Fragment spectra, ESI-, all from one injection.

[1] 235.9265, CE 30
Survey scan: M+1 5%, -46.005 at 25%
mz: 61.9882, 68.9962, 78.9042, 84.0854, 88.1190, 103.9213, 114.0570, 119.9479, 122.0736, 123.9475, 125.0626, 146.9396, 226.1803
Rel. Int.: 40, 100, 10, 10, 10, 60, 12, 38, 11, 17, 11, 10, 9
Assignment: Reads as inorganic or metal-containing ion. This scan alone may not settle the call. Confidence 0.78. tR 107 s.

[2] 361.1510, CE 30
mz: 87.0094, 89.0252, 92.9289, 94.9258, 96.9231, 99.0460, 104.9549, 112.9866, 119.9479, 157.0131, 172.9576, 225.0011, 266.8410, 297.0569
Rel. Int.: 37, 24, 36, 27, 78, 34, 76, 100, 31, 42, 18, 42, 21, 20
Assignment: Fragments with one fitting formula: 99.0460 C5H7O2-, 89.0252 C3H5O3-, 87.0094 C3H3O3-. Often a marker: 89.0252 (lactate); isomers are possible. No formula scored well. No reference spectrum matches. tR 110 s.

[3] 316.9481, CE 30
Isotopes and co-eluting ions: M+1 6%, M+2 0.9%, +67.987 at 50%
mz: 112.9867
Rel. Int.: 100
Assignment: Likely salt cluster ion: C5HO6F6Na2-. Confidence 0.95. tR 110 s.

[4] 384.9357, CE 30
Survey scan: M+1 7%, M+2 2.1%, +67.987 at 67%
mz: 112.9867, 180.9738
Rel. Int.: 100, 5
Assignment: Likely salt cluster ion: C6O6F9Na2-. Confidence 0.96. tR 110 s.

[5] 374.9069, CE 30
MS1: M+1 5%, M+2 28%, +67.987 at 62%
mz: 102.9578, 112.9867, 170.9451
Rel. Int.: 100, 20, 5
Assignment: Likely salt cluster ion: C5H5O10ClNa5-. Confidence 0.97. tR 110 s.

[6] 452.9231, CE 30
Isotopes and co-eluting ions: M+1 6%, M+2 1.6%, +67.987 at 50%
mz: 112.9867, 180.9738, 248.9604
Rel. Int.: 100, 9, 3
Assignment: Likely salt cluster ion: C7H7O14Na6-. Confidence 0.96. tR 110 s.

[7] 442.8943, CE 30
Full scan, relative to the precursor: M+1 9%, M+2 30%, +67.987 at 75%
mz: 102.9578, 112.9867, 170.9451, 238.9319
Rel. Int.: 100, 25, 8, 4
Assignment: Reads as inorganic or metal-containing ion. Confidence 0.80. tR 111 s.

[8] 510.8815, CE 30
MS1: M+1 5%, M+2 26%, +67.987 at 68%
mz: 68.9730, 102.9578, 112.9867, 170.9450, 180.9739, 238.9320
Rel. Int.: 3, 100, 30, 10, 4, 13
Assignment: Reads as inorganic or metal-containing ion. Confidence 0.80. tR 111 s.

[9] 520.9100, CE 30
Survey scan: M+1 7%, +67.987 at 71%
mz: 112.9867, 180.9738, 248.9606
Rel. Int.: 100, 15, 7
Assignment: Reads as inorganic or metal-containing ion. Confidence 0.80. tR 113 s.

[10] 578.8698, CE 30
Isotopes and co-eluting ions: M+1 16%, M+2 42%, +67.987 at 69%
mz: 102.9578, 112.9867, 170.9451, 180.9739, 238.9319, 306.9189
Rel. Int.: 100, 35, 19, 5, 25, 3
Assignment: Reads as inorganic or metal-containing ion. Confidence 0.80. tR 113 s.

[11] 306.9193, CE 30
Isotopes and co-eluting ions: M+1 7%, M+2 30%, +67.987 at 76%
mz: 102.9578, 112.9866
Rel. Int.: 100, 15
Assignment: Reads as inorganic or metal-containing ion. Confidence 0.80. tR 113 s.

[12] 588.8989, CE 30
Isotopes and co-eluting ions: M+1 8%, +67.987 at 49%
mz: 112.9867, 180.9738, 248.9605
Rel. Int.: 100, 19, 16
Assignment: Reads as inorganic or metal-containing ion. Confidence 0.80. tR 113 s.

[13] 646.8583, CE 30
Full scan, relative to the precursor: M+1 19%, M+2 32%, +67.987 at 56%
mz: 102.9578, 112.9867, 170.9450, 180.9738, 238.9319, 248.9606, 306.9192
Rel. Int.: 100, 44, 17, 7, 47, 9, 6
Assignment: Reads as inorganic or metal-containing ion. Confidence 0.80. tR 114 s.

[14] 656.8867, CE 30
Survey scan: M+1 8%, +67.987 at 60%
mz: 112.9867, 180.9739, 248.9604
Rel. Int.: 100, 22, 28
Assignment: Reads as inorganic or metal-containing ion. Confidence 0.80. tR 114 s.

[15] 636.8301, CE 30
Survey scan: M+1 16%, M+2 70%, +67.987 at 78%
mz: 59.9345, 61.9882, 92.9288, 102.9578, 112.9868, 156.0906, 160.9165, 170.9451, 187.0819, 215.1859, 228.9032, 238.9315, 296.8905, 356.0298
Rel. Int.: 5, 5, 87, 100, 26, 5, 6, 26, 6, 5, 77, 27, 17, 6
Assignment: Reads as inorganic or metal-containing ion. Confidence 0.80. tR 114 s.

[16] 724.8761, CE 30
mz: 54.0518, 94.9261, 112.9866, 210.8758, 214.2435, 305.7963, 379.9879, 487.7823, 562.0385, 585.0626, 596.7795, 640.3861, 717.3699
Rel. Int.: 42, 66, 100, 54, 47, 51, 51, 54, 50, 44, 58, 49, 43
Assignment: Likely salt cluster ion: C11H7O18F6Na8-. This scan alone may not settle the call. Confidence 0.85. tR 116 s.

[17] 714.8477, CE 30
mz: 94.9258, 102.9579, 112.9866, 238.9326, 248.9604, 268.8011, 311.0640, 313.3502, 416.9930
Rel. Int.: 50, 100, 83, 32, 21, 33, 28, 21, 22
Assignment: Likely salt cluster ion: C10H10O20ClNa10-. This scan alone may not settle the call. Confidence 0.75. tR 116 s.

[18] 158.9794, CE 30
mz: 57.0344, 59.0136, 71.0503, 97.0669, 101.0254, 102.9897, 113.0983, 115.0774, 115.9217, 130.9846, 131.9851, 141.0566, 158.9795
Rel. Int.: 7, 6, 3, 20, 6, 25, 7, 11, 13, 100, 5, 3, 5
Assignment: Likely magnesium adduct ion: MgC3H3O6-. Confidence 0.86. The spectrum may be mixed. tR 117 s.

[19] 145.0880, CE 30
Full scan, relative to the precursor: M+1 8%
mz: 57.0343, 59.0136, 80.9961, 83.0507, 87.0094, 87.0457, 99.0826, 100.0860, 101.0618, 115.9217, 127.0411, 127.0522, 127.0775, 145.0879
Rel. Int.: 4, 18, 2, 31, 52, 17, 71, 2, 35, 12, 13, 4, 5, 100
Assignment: Neutral losses: CH2O2 to 99.0826. Main product ions: 101.0618 C5H9O2-, 99.0826 C6H11O-, 87.0094 C3H3O3-, 83.0507 C5H7O-. Ion formula probably C7H13O3-. Confidence 0.77. tR 117 s.

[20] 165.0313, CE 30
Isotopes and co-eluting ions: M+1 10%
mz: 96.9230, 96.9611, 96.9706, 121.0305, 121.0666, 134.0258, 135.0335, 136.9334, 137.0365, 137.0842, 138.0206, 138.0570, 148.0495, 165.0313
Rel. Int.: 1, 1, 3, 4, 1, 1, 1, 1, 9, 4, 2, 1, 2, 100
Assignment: Neutral losses: HCN to 138.0206, CO to 137.0365. No formula scored well. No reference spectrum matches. tR 117 s.

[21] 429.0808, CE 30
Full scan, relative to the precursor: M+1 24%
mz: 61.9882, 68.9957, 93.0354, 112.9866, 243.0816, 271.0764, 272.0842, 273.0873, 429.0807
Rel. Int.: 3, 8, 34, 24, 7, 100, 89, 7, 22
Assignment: Fragments: 271.0764 C19H11O2-, 243.0816 C18H11O-, 93.0354 C6H5O-. Tentatively O=C1C=CC(=C(c2ccc(O)cc2)c2ccccc2S(=O)(=O)Oc2ccccc2)C=C1 or a related isomer (C25H18O5S, [M-H]-). Confidence 0.51. tR 117 s.
Ranked candidates for C25H18O5S [M-H]-: O=C1C=CC(=C(c2ccc(O)cc2)c2ccccc2S(=O)(=O)Oc2ccccc2)C=C1 (0.42); O=S1(=O)OC(c2ccc(O)cc2)(c2ccc(O)cc2)c2cccc(-c3ccccc3)c21 (in silico) (0.03); O=S(=O)(O)c1ccc2c(c1)C(c1ccc(O)cc1)(c1ccc(O)cc1)c1ccccc1-2 (in silico) (0.03); none of these (0.52)

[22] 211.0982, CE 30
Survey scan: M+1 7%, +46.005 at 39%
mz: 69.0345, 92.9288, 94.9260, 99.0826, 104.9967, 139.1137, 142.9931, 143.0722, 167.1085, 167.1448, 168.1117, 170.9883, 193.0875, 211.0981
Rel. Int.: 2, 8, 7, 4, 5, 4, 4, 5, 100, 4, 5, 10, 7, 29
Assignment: Neutral losses: CO2 to 167.1085. Fragment formulas: 193.0875 C11H13O3-, 167.1085 C10H15O2-, 143.0722 C7H11O3-. Ion formula probably C11H15O4-. Confidence 0.63. tR 117 s.
Ranked candidates for C11H16O4 [M-H]-: Methylenolactocin, C=C1C(=O)OC(CCCCC)C1C(=O)O (0.15); 4-pentyl-3,3a,4,6a-tetrahydrofuro[2,3-c]furan-2,6-dione, CCCCCC1OC(=O)C2OC(=O)CC12 (0.07); none of these (0.78)

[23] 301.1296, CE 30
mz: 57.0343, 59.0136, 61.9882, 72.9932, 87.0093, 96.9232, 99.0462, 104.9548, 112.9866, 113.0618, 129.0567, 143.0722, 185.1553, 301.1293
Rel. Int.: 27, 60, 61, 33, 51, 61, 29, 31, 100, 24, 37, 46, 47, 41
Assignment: Fragment formulas: 185.1553 C11H21O2-, 87.0093 C3H3O3-, 59.0136 C2H3O2-. Ion formula probably C14H21O7-. Confidence 0.76. The spectrum may be mixed. tR 120 s.

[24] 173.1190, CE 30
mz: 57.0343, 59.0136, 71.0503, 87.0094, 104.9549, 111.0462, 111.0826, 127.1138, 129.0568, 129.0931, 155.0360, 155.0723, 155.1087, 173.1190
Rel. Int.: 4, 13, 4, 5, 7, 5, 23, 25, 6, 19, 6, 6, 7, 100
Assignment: Neutral losses: CH2O2 to 127.1138. Ion formula probably C9H17O3-. The call may need more than this one scan. Confidence 0.73. The spectrum may be mixed. tR 120 s.

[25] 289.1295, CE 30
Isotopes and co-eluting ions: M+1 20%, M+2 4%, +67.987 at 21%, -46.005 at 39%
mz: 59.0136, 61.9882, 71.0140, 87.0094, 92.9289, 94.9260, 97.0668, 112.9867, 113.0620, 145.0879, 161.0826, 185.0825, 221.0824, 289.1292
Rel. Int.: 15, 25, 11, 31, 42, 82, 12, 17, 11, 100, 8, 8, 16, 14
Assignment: Ion formula probably C13H21O7-. The call may need more than this one scan. Confidence 0.81. tR 120 s.

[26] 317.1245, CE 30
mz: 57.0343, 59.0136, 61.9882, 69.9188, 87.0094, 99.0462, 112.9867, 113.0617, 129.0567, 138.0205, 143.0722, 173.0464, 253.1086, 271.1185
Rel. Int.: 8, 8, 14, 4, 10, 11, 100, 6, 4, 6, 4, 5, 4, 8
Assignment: Ion formula probably C14H21O8-. The call may need more than this one scan. The spectrum may be mixed. tR 120 s.

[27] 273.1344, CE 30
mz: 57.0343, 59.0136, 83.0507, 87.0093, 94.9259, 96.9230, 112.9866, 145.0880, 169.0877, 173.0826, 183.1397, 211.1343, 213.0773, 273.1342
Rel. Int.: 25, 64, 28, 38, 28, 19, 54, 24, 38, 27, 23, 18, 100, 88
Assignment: Fragments: 213.0773 C10H13O5-, 59.0136 C2H3O2-. Ion formula probably C13H21O6-. Confidence 0.89. The spectrum may be mixed. tR 120 s.

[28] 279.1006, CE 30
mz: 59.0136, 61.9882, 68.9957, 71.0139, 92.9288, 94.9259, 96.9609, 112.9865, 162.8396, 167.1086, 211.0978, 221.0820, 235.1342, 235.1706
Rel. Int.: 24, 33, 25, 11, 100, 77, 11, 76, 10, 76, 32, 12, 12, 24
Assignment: Fragments with one fitting formula: 167.1086 C10H15O2-, 71.0139 C3H3O2-, 59.0136 C2H3O2-. No formula scored well. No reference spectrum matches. The spectrum may be mixed. tR 123 s.

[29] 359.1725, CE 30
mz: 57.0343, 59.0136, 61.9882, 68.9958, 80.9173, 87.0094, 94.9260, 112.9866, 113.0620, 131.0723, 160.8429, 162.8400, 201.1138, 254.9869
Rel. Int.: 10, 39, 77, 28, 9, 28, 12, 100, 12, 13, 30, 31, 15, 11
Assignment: Ion formula probably C17H27O8-. Another ion of the same compound would help confirm this. The spectrum may be mixed. tR 123 s.

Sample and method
Species: Homo sapiens
Mass spectrometer: Thermo Q Exactive Orbitrap
Sample metadata: material: pancreatic cancer cells; extract: methanol/MTBE/water lipid extraction (upper MTBE phase); strain: MiaPaCa-2; chromatography: Reversed phase; Cadenza CD-C18 HPLC column (3.0 μm) 2.0 mm i.d. x 150 mm length (Imtakt, CD025)
Study: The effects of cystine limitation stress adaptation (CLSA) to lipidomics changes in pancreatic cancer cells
